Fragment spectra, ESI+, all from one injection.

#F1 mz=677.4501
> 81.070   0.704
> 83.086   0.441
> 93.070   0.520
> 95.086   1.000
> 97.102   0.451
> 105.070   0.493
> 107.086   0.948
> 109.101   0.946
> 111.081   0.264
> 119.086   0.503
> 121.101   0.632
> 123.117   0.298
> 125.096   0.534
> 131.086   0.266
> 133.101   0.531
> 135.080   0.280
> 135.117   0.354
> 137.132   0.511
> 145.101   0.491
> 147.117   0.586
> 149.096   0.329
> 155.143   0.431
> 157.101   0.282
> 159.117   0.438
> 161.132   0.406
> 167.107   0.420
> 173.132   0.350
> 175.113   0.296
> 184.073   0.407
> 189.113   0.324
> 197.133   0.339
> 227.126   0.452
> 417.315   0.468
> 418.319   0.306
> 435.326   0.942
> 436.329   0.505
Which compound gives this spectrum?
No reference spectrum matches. Tentative formulas, best first: C41H61N2O6+ (96% of fragment height). By mass alone: 173.132 C13H17+, 161.132 C12H17+, 159.117 C12H15+, 157.101 C12H13+, 155.143 C10H19O+, 147.117 C11H15+, 145.101 C11H13+, 137.132 C10H17+, 135.117 C10H15+, 131.086 C10H11+, 123.117 C9H15+, 119.086 C9H11+, 111.081 C7H11O+, 109.101 C8H13+, 107.086 C8H11+, 105.070 C8H9+, 97.102 C7H13+, 95.086 C7H11+, 93.070 C7H9+, 83.086 C6H11+, 81.070 C6H9+. It comes off at 5.6 min.

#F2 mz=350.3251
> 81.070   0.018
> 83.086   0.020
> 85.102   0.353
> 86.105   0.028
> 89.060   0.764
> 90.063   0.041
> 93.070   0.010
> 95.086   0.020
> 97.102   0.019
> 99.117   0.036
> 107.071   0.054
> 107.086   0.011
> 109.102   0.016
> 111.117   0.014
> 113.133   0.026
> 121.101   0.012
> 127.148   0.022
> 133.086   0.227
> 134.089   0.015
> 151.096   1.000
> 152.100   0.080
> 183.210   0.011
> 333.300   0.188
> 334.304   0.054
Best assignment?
[M+NH4]+ of C19H40O4; a weak lead is 2-[2-(2-tridecoxyethoxy)ethoxy]ethanol, CCCCCCCCCCCCCOCCOCCOCCO or something close to it. Class: Organooxygen compounds. (p = 0.56). It comes off at 5.6 min.
Possible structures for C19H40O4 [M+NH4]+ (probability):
  0.56 2-[2-(2-tridecoxyethoxy)ethoxy]ethanol, CCCCCCCCCCCCCOCCOCCOCCO
  0.07 2-[2-[2-(11-methyldodecoxy)ethoxy]ethoxy]ethanol, CC(C)CCCCCCCCCCOCCOCCOCCO
  0.37 something else
Peak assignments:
  85.102: C6H13+
  107.071: C4H11O3+
  151.096: C6H15O4+ (loss of C13H29N)
  333.300: C19H41O4+ (loss of NH3)

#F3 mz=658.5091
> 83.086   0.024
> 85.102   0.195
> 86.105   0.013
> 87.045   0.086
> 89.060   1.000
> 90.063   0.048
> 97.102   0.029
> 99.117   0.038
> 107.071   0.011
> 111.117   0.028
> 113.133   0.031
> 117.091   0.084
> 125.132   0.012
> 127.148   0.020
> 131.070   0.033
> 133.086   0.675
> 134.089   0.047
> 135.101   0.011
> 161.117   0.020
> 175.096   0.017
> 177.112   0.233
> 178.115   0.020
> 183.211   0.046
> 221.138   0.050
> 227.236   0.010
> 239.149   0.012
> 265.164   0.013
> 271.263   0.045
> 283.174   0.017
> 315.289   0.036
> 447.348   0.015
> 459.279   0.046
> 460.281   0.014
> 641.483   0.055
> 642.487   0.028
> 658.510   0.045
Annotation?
[M+NH4]+ of C33H68O11; a weak lead is C13-Alcohol-10-ethoxylate, CCCCCCCCCCCCCOCCOCCOCCOCCOCCOCCOCCOCCOCCOCCO or something close to it. Class: Organooxygen compounds. (p = 0.52). It comes off at 5.6 min.
Possible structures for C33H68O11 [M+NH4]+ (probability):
  0.38 C13-Alcohol-10-ethoxylate, CCCCCCCCCCCCCOCCOCCOCCOCCOCCOCCOCCOCCOCCOCCO
  0.04 CC(C)CCCCCCCCCCOCCOCCOCCOCCOCCOCCOCCOCCOCCOCCO
  0.58 something else
Peak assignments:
  85.102: C6H13+
  87.045: C4H7O2+
  89.060: C4H9O2+
  117.091: C6H13O2+
  177.112: C8H17O4+
  183.211: C13H27+
  221.138: C10H21O5+
  271.263: C17H35O2+
  459.279: C20H43O11+ (loss of C13H29N)
  641.483: C33H69O11+ (loss of NH3)
  658.510: precursor

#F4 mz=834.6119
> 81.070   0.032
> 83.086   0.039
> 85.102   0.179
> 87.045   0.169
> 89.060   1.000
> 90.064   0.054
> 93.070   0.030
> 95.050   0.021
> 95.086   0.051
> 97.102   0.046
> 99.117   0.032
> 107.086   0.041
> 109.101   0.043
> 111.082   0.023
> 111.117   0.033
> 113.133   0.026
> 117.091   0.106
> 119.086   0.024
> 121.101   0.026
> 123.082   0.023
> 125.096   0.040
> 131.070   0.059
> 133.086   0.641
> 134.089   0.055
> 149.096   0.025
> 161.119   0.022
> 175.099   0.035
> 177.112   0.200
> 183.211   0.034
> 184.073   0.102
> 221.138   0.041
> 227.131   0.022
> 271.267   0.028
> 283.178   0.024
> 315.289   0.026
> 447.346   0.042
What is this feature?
[M+NH4]+ of C41H84O15; a weak lead is CCCCCCCCCCCCCOCCOCCOCCOCCOCCOCCOCCOCCOCCOCCOCCOCCOCCOCCO or something close to it. Class: Organooxygen compounds. (p = 0.51). It comes off at 5.6 min.
Possible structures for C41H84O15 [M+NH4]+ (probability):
  0.37 CCCCCCCCCCCCCOCCOCCOCCOCCOCCOCCOCCOCCOCCOCCOCCOCCOCCOCCO
  0.05 CC(C)CCCCCCCCCCOCCOCCOCCOCCOCCOCCOCCOCCOCCOCCOCCOCCOCCOCCO
  0.58 something else
Peak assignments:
  85.102: C6H13+
  87.045: C4H7O2+
  89.060: C4H9O2+
  95.086: C7H11+
  97.102: C7H13+
  107.086: C8H11+
  109.101: C8H13+
  117.091: C6H13O2+
  131.070: C6H11O3+
  177.112: C8H17O4+
  184.073: C9H12O4+•
  221.138: C10H21O5+
  447.346: C28H47O4+

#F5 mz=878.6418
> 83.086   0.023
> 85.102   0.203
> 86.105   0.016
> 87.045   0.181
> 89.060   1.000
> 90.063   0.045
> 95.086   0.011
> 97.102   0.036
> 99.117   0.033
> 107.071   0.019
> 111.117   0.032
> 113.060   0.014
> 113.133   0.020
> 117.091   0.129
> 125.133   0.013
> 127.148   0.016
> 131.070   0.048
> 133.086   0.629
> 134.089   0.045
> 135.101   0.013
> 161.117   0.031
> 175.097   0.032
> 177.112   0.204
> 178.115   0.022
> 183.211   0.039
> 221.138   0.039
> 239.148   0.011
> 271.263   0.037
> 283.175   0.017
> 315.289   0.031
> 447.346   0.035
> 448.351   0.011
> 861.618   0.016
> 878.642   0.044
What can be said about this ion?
Ion C43H92NO16+, likely [M+NH4]+ of C43H88O16; structure open. (p = 0.71). It comes off at 5.5 min.
Possible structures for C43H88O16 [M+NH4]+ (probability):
  0.36 CCCCCCCCCCCCCOCCOCCOCCOCCOCCOCCOCCOCCOCCOCCOCCOCCOCCOCCOCCO
  0.07 CC(C)CCCCCCCCCCOCCOCCOCCOCCOCCOCCOCCOCCOCCOCCOCCOCCOCCOCCOCCO
  0.57 something else
Peak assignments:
  85.102: C6H13+
  87.045: C4H7O2+
  89.060: C4H9O2+
  117.091: C6H13O2+
  131.070: C6H11O3+
  177.112: C8H17O4+
  878.642: precursor

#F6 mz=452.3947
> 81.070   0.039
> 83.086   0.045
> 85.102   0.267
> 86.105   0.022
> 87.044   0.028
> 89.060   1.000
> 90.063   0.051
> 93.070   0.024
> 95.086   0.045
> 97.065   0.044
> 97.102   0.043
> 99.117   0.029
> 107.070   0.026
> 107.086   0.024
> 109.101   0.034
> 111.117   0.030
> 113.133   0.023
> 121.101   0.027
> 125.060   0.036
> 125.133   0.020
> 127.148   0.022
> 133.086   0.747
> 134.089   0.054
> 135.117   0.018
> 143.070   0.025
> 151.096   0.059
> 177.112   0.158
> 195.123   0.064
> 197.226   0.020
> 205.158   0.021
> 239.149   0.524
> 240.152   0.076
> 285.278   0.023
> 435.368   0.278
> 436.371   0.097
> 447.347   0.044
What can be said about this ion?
[M+NH4]+ of C24H50O6; a weak lead is CCCCCCCCCCCCCCOCCOCCOCCOCCOCCO or something close to it. Class: Organooxygen compounds. (p = 0.54). It comes off at 5.7 min.
Possible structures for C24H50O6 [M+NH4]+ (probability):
  0.54 CCCCCCCCCCCCCCOCCOCCOCCOCCOCCO
  0.46 something else
Peak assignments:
  83.086: C6H11+
  85.102: C6H13+
  95.086: C7H11+
  97.065: C6H9O+
  97.102: C7H13+
  151.096: C6H15O4+
  195.123: C8H19O5+
  239.149: C10H23O6+
  435.368: C24H51O6+ (loss of NH3)

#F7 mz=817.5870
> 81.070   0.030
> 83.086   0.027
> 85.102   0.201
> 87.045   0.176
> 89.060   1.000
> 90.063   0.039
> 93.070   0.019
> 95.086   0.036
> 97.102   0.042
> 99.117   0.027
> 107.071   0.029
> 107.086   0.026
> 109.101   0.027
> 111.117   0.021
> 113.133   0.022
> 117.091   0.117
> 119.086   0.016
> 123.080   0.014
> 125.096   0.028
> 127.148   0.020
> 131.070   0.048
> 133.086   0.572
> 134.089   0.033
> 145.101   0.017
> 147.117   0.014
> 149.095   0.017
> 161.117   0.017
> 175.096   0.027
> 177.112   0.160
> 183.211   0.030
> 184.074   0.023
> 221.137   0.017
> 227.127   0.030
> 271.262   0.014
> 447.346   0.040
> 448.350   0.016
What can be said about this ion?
Best ion formula, uncertain: C41H85O15+. (p = 0.54). It comes off at 5.6 min.
Possible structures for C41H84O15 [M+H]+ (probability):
  0.43 CCCCCCCCCCCCCOCCOCCOCCOCCOCCOCCOCCOCCOCCOCCOCCOCCOCCOCCO
  0.57 something else
Peak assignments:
  85.102: C6H13+
  87.045: C4H7O2+
  89.060: C4H9O2+
  97.102: C7H13+
  117.091: C6H13O2+
  131.070: C6H11O3+
  177.112: C8H17O4+

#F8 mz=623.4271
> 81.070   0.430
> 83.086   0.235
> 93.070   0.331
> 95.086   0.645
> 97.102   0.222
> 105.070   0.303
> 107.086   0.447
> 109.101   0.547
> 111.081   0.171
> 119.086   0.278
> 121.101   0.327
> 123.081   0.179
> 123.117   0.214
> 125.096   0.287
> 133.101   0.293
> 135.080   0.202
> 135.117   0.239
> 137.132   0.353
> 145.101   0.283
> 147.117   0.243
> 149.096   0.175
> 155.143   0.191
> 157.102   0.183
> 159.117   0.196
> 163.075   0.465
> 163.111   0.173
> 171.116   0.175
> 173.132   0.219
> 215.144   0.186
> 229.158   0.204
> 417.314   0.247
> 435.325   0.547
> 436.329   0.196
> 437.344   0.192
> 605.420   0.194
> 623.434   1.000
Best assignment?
Best ion formula, uncertain: C39H59O6+. This scan alone may not settle the call. (p = 0.90). It comes off at 5.6 min.
Peak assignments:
  81.070: C6H9+
  83.086: C6H11+
  93.070: C7H9+
  95.086: C7H11+
  97.102: C7H13+
  105.070: C8H9+
  107.086: C8H11+
  109.101: C8H13+
  111.081: C7H11O+
  119.086: C9H11+
  123.117: C9H15+
  135.117: C10H15+
  137.132: C10H17+
  145.101: C11H13+
  147.117: C11H15+
  155.143: C10H19O+
  157.102: C12H13+
  159.117: C12H15+
  163.075: C10H11O2+
  163.111: C11H15O+
  171.116: C13H15+
  173.132: C13H17+
  215.144: C15H19O+
  229.158: C16H21O+
  417.314: C30H41O+
  435.325: C30H43O2+ (loss of C9H16O4)
  605.420: C39H57O5+ (loss of H2O)
  623.434: precursor

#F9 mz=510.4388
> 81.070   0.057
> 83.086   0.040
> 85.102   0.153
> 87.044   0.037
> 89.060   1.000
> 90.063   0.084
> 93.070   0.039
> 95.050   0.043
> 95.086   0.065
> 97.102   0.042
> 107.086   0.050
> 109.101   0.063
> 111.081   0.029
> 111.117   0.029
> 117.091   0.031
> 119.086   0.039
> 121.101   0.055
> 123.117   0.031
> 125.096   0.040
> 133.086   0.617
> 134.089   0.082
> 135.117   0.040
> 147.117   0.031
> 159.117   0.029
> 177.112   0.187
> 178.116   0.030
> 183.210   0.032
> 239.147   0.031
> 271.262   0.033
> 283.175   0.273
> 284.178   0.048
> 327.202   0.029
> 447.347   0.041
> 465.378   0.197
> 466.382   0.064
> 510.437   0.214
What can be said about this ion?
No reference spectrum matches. No formula scored well. By mass alone: 109.101 C8H13+, 95.086 C7H11+, 89.060 C4H9O2+, 85.102 C6H13+, 81.070 C6H9+. Possible markers: 89.060 (polyethylene glycol unit). It comes off at 5.7 min.

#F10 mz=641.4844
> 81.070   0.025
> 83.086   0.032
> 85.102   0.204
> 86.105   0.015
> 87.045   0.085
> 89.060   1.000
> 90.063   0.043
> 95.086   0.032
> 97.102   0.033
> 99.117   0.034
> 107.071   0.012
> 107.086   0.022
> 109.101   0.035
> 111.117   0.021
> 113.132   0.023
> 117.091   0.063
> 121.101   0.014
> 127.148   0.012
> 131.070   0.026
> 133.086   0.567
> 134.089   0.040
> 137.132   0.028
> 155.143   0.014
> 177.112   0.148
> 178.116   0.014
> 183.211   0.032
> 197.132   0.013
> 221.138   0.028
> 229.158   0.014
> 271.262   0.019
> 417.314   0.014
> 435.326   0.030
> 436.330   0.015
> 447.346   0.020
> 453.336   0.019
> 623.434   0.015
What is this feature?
Ion C33H69O11+, likely [M+H]+ of C33H68O11; structure open. Class: Organooxygen compounds. This scan alone may not settle the call. (p = 0.86). It comes off at 5.6 min.
Possible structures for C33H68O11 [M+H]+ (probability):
  0.27 C13-Alcohol-10-ethoxylate, CCCCCCCCCCCCCOCCOCCOCCOCCOCCOCCOCCOCCOCCOCCO
  0.73 something else
Peak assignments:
  85.102: C6H13+
  87.045: C4H7O2+
  89.060: C4H9O2+
  117.091: C6H13O2+
  177.112: C8H17O4+

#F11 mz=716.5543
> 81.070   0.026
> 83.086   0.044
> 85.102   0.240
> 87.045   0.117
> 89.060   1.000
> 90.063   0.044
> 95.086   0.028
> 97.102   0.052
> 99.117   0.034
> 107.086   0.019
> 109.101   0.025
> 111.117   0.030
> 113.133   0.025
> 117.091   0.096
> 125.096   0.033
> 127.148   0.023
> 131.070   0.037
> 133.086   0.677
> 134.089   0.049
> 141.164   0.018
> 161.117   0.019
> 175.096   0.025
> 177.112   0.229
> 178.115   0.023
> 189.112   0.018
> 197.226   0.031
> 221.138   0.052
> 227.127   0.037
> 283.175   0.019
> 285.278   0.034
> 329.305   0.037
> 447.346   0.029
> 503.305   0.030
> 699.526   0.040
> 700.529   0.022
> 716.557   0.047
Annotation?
[M+NH4]+ of C36H74O12; a weak lead is CCCCCCCCCCCCCCOCCOCCOCCOCCOCCOCCOCCOCCOCCOCCOCCO or something close to it. Class: Organooxygen compounds. (p = 0.68). It comes off at 5.7 min.
Possible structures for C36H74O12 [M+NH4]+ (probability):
  0.68 CCCCCCCCCCCCCCOCCOCCOCCOCCOCCOCCOCCOCCOCCOCCOCCO
  0.32 something else
Peak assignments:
  83.086: C6H11+
  85.102: C6H13+
  87.045: C4H7O2+
  89.060: C4H9O2+
  97.102: C7H13+
  117.091: C6H13O2+
  177.112: C8H17O4+
  221.138: C10H21O5+
  699.526: C36H75O12+ (loss of NH3)
  716.557: precursor

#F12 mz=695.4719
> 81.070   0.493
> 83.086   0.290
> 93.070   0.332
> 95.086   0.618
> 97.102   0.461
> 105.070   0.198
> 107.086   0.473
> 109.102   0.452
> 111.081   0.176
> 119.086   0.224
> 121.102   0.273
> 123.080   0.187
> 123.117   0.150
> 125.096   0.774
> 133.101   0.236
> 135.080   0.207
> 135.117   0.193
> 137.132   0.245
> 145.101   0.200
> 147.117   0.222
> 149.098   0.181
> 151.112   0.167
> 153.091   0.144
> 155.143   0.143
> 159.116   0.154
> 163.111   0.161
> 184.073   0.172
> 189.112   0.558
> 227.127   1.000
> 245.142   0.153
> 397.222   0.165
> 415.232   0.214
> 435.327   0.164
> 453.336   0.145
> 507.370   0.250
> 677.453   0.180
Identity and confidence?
Best ion formula, uncertain: C39H67O10+. It comes off at 5.6 min.
Peak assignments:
  81.070: C6H9+
  83.086: C6H11+
  93.070: C7H9+
  95.086: C7H11+
  97.102: C7H13+
  105.070: C8H9+
  107.086: C8H11+
  109.102: C8H13+
  111.081: C7H11O+
  119.086: C9H11+
  123.117: C9H15+
  135.117: C10H15+
  137.132: C10H17+
  145.101: C11H13+
  147.117: C11H15+
  151.112: C10H15O+
  155.143: C10H19O+
  159.116: C12H15+
  163.111: C11H15O+
  184.073: C9H12O4+•
  189.112: C9H17O4+
  227.127: C12H19O4+
  397.222: C21H33O7+
  415.232: C21H35O8+
  507.370: C30H51O6+ (loss of C9H16O4)

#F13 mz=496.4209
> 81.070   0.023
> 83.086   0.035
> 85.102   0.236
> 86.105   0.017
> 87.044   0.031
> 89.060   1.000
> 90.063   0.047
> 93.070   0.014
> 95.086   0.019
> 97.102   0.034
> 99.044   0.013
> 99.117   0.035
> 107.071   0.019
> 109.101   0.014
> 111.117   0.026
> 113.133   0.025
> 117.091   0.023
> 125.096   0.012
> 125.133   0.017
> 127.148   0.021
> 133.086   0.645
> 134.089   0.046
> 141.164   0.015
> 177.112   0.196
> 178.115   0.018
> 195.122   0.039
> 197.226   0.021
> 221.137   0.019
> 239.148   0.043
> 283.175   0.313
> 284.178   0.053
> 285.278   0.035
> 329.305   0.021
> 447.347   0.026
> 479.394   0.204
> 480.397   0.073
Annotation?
[M+NH4]+ of C26H54O7; a weak lead is 3,6,9,12,15,18-Hexaoxadotriacontan-1-ol, CCCCCCCCCCCCCCOCCOCCOCCOCCOCCOCCO or something close to it. Class: Organooxygen compounds. (p = 0.58). It comes off at 5.7 min.
Possible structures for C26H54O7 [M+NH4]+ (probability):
  0.58 3,6,9,12,15,18-Hexaoxadotriacontan-1-ol, CCCCCCCCCCCCCCOCCOCCOCCOCCOCCOCCO
  0.42 something else
Peak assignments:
  85.102: C6H13+
  239.148: C10H23O6+
  283.175: C12H27O7+
  479.394: C26H55O7+ (loss of NH3)

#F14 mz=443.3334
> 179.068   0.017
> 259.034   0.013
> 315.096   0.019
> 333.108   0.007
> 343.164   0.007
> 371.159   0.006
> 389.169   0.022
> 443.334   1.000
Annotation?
Ion formula C23H48NaO6+; adduct and structure open. Another ion of the same compound would help confirm this. It comes off at 5.6 min.

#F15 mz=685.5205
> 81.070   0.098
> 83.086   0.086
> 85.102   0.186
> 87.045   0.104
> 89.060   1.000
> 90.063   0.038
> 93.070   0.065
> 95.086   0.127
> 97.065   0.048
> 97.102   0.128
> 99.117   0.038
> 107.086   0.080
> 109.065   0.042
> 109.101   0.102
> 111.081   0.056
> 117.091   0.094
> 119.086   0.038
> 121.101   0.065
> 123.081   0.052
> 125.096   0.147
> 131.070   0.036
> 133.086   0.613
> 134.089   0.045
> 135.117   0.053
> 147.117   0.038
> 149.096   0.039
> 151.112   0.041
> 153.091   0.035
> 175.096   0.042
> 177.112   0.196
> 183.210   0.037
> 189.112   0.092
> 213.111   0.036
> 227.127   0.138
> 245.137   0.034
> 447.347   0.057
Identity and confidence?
Best ion formula, uncertain: C34H73N2O11+. Another ion of the same compound would help confirm this. (p = 0.87). It comes off at 5.6 min.
Peak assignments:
  81.070: C6H9+
  83.086: C6H11+
  85.102: C6H13+
  87.045: C4H7O2+
  89.060: C4H9O2+
  93.070: C7H9+
  95.086: C7H11+
  97.065: C6H9O+
  97.102: C7H13+
  107.086: C8H11+
  109.065: C7H9O+
  109.101: C8H13+
  111.081: C7H11O+
  117.091: C6H13O2+
  135.117: C10H15+
  151.112: C10H15O+
  175.096: C8H15O4+
  177.112: C8H17O4+
  189.112: C9H17O4+
  227.127: C12H19O4+

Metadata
Listed for the study as a whole: Homo sapiens, environmental samples
Instrument: Orbitrap (Q-Exactive)
Preparation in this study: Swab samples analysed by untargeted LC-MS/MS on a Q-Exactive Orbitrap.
Study design: Runs are organised into five groups on two plates, with blanks and QC runs.
Sample metadata: material: swab
